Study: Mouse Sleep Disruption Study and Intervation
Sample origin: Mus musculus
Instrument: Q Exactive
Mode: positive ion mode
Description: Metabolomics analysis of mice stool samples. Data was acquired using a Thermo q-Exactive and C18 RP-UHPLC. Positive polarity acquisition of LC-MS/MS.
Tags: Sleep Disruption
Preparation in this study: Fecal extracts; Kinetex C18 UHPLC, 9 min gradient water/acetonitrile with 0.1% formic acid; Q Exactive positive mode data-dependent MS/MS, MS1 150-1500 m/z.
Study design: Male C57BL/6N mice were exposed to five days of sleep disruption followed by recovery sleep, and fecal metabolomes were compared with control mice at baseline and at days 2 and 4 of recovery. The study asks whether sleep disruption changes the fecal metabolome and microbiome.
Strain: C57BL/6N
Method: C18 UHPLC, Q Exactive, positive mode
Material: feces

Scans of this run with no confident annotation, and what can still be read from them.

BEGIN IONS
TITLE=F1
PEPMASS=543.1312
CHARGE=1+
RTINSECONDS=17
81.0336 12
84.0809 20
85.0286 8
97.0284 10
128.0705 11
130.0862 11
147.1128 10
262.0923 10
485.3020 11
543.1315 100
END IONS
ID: Fragments with one fitting formula: 85.0286 C4H5O2+, 84.0809 C5H10N+.

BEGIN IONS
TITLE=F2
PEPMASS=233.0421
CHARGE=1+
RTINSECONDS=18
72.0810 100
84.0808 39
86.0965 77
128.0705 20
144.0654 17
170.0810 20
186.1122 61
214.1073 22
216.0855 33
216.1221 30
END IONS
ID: Fragments with one fitting formula: 144.0654 C6H10NO3+, 84.0808 C5H10N+, 72.0810 C4H10N+.

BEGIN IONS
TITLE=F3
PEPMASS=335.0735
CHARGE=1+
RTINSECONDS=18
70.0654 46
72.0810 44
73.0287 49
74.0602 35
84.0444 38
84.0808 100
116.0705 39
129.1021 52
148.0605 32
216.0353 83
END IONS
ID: Fragments with one fitting formula: 116.0705 C5H10NO2+, 84.0808 C5H10N+, 84.0444 C4H6NO+, 74.0602 C3H8NO+, 73.0287 C3H5O2+, 72.0810 C4H10N+, 70.0654 C4H8N+.

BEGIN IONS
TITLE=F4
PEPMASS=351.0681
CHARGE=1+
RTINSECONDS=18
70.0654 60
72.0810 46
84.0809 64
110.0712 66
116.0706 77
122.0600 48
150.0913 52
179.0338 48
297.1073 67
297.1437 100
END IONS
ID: Fragments with one fitting formula: 116.0706 C5H10NO2+, 84.0809 C5H10N+, 72.0810 C4H10N+, 70.0654 C4H8N+.

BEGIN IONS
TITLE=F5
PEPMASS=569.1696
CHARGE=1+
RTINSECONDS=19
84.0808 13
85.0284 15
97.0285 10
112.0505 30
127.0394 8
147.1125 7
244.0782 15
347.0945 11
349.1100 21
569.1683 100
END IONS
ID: Ranked ion formulas (unconfirmed): C19H25N10O11+ 0.14. Fragments with one fitting formula: 147.1125 C6H15N2O2+, 127.0394 C6H7O3+, 85.0284 C4H5O2+, 84.0808 C5H10N+.

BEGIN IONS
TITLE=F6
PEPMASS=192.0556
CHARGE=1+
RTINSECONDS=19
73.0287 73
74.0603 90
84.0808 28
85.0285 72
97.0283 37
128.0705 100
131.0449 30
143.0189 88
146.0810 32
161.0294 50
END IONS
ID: Fragments with one fitting formula: 146.0810 C6H12NO3+, 74.0603 C3H8NO+, 73.0287 C3H5O2+.

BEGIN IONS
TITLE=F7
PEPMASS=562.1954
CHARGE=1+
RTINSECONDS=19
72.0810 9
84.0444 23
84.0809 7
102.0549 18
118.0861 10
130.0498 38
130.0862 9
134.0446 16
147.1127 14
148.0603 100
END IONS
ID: Fragments with one fitting formula: 130.0498 C5H8NO3+, 118.0861 C5H12NO2+, 102.0549 C4H8NO2+, 84.0809 C5H10N+, 84.0444 C4H6NO+, 72.0810 C4H10N+.

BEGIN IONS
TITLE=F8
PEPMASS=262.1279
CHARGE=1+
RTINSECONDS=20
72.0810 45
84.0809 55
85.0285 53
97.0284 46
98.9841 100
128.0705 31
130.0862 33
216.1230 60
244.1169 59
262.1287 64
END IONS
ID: Composition C11H20NO6+; not identified further. Likely class: Carboxylic acids and derivatives. This scan alone may not settle the call. (p = 0.97).
Assigned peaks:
- 262.1287 C11H20NO6+ (precursor)
- 244.1169 C11H18NO5+ (H2O lost)
- 216.1230 C10H18NO4+ (CH2O2 lost)
- 130.0862 C6H12NO2+ (C5H8O4 lost)
- 128.0705 C6H10NO2+ (C5H10O4 lost)
- 97.0284 C5H5O2+ (C6H15NO4 lost)
- 85.0285 C4H5O2+ (C7H15NO4 lost)
- 84.0809 C5H10N+ (C6H10O6 lost)
- 72.0810 C4H10N+ (C7H10O6 lost)

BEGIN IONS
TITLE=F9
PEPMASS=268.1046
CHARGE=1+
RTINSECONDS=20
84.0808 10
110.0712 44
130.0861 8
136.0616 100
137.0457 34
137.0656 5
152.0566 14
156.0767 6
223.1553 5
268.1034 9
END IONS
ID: Likely Adenosine, Nc1ncnc2c1ncn2C1OC(CO)C(O)C1O (C10H13N5O4, [M+H]+). Likely class: Purine nucleosides. (p = 0.76).
Assigned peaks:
- 268.1034 C10H14N5O4+ (precursor)
- 156.0767 C6H10N3O2+ (C4H4N2O2 lost)
- 152.0566 C5H6N5O+ (C5H8O3 lost)
- 137.0457 C5H5N4O+ (C5H9NO3 lost)
- 136.0616 C5H6N5+ protonated adenine
- 130.0861 C6H12NO2+ (C4H2N4O2 lost)
- 110.0712 C5H8N3+ (C5H6N2O4 lost)
- 84.0808 C5H10N+ (C5H4N4O4 lost)
Structure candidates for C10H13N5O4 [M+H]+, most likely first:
- 0.76 Adenosine, Nc1ncnc2c1ncn2C1OC(CO)C(O)C1O
- 0.24 something else

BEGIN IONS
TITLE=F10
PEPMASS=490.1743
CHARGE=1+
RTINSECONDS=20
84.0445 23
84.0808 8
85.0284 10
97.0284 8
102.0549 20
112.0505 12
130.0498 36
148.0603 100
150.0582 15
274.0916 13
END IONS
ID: Fragments with one fitting formula: 130.0498 C5H8NO3+, 102.0549 C4H8NO2+, 85.0284 C4H5O2+, 84.0808 C5H10N+, 84.0445 C4H6NO+.

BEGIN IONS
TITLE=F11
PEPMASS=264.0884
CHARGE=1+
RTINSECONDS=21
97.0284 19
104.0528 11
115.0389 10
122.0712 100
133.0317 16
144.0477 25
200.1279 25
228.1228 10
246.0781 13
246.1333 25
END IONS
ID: Mass differences fit H2O to 246.0781. Fragments with one fitting formula: 115.0389 C5H7O3+.

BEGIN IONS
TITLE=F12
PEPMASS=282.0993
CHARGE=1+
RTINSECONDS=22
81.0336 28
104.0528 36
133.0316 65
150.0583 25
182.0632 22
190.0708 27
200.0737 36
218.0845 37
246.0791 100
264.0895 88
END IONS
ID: Ion C10H20NO6S+, likely [M+H]+ of C10H19NO6S; structure open. (p = 0.86).
Assigned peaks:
- 264.0895 C10H18NO5S+ (H2O lost)
- 246.0791 C10H16NO4S+ (2 H2O lost)
- 218.0845 C9H16NO3S+ (CH2O2 + H2O lost)
- 200.0737 C9H14NO2S+ (CH6O4 lost)
- 190.0708 C7H12NO5+ (C3H8OS lost)
- 182.0632 C9H12NOS+ (CH8O5 lost)
- 150.0583 C5H12NO2S+ (C5H8O4 lost)
- 133.0316 C5H9O2S+ (C5H11NO4 lost)
- 104.0528 C4H10NS+ (C6H10O6 lost)
- 81.0336 C5H5O+
Structure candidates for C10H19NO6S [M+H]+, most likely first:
- 0.12 CSCCC(NCC(=O)C(O)C(O)CO)C(=O)O
- 0.88 something else

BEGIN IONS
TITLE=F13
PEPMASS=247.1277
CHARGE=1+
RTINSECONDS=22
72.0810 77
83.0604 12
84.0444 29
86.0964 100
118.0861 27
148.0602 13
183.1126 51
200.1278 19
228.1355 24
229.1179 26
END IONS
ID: Ion C10H19N2O5+, likely [M+H]+ of C10H18N2O5; structure open. Likely class: Carboxylic acids and derivatives. (p = 0.98).
Assigned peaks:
- 229.1179 C10H17N2O4+ (H2O lost)
- 183.1126 C9H15N2O2+ (CH2O2 + H2O lost)
- 148.0602 C5H10NO4+ (C5H9NO lost)
- 118.0861 C5H12NO2+ (C5H7NO3 lost)
- 86.0964 C5H12N+ (C5H7NO5 lost)
- 84.0444 C4H6NO+ (C6H13NO4 lost)
- 83.0604 C4H7N2+ (C6H12O5 lost)
- 72.0810 C4H10N+ (C6H9NO5 lost)
Structure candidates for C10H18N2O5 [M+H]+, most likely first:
- 0.13 Ile-Asp, CCC(C)C(N)C(=O)NC(CC(=O)O)C(=O)O
- 0.11 Leu-Asp, CC(C)CC(N)C(=O)NC(CC(=O)O)C(=O)O
- 0.07 Asp-Ile, CCC(C)C(NC(=O)C(N)CC(=O)O)C(=O)O
- 0.69 something else

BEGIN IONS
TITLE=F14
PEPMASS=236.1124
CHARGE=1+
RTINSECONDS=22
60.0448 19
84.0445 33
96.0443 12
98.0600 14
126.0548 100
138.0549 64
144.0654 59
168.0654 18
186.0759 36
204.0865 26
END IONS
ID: Likely Methyl 2-acetamido-2-deoxy-glucopyranoside, COC1OC(CO)C(O)C(O)C1NC(C)=O or a close isomer (C9H17NO6, [M+H]+). Likely class: Organooxygen compounds. (p = 0.83).
Assigned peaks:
- 204.0865 C8H14NO5+ (CH4O lost)
- 186.0759 C8H12NO4+ (CH6O2 lost)
- 168.0654 C8H10NO3+ (CH8O3 lost)
- 144.0654 C6H10NO3+ (C3H8O3 lost)
- 138.0549 C7H8NO2+ (C2H10O4 lost)
- 126.0548 C6H8NO2+ (C3H10O4 lost)
- 98.0600 C5H8NO+ (C4H10O5 lost)
- 96.0443 C5H6NO+ (C4H12O5 lost)
- 84.0445 C4H6NO+ (C5H12O5 lost)
- 60.0448 C2H6NO+ (C7H12O5 lost)
Structure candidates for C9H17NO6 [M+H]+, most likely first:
- 0.29 Methyl 2-acetamido-2-deoxy-glucopyranoside, COC1OC(CO)C(O)C(O)C1NC(C)=O
- 0.04 COC1OC(CO)C(O)C(NC(C)=O)C1O
- 0.03 COC1OC(C(O)CO)C(O)C1NC(C)=O
- 0.64 something else

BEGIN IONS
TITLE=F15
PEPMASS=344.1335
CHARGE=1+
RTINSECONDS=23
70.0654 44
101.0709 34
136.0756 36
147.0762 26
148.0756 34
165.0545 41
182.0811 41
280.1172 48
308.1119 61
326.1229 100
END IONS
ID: Likely N-Fructosyl tyrosine, O=C(O)C(Cc1ccc(O)cc1)NCC1(O)OC(CO)C(O)C1O or a close isomer (C15H21NO8, [M+H]+). Likely class: Carboxylic acids and derivatives. (p = 0.87).
Assigned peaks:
- 326.1229 C15H20NO7+ (H2O lost)
- 308.1119 C15H18NO6+ (2 H2O lost)
- 280.1172 C14H18NO5+ (CH2O2 + H2O lost)
- 182.0811 C9H12NO3+ (C6H10O5 lost)
- 165.0545 C9H9O3+ (C6H13NO5 lost)
- 148.0756 C9H10NO+ (C6H12O7 lost)
- 136.0756 C8H10NO+
- 70.0654 C4H8N+
Structure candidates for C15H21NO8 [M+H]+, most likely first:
- 0.27 N-Fructosyl tyrosine, O=C(O)C(Cc1ccc(O)cc1)NCC1(O)OC(CO)C(O)C1O
- 0.15 N-(1-deoxy-fructopyranos-1-yl)-tyrosine betaine, O=C(O)C(Cc1ccc(O)cc1)NCC1(O)OCC(O)C(O)C1O
- 0.03 O=C(O)C(Cc1ccc(O)cc1)NCC(=O)C(O)C(O)C(O)CO
- 0.55 something else
